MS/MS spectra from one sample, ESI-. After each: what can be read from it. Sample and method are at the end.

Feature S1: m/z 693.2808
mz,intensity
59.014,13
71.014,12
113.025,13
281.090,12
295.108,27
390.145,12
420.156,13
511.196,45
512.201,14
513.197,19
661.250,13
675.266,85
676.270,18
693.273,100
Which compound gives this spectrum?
Fragments with one fitting formula: 113.025 C5H5O3-, 71.014 C3H3O2-, 59.014 C2H3O2-. Commonly read as 113.025 (hexuronic acid or hexose fragment), though other structures fit. Formula: undetermined. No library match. Collision energy 27.5.

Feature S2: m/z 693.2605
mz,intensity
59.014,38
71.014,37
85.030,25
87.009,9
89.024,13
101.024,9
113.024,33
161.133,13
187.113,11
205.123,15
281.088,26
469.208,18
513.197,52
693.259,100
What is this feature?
Best ion formula, uncertain: C30H45O18-. Collision energy 27.5.
Peak assignments: 693.259 precursor; 513.197 C24H33O12- (loss of C6H12O6); 469.208 C23H33O10-; 281.088 C10H17O9-; 205.123 C13H17O2-; 187.113 C13H15O-; 161.133 C12H17-; 113.024 C5H5O3-; 101.024 C4H5O3-; 89.024 C3H5O3-; 87.009 C3H3O3-; 85.030 C4H5O2-; 71.014 C3H3O2-; 59.014 C2H3O2-

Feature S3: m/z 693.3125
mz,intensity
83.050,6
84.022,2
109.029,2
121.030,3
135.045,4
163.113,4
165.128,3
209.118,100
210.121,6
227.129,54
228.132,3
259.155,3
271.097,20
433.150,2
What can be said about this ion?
Candidate ion formulas, none certain: C35H49O14- (score 0.86, explains 89%). If right, neutral C35H50O14, [M-H]-. If C35H49O14-: fragments: 271.097 C16H15O4-, 227.129 C12H19O4-, 209.118 C12H17O3-, 163.113 C11H15O-, 135.045 C8H7O2-, 83.050 C5H7O-. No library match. Collision energy 27.5.

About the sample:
Study organism: Robinia pseudoacacia
Instrument: Q Exactive
Title: Reference metabolome of Robinia pseudoacacia, several tissues, redundant spectra removed
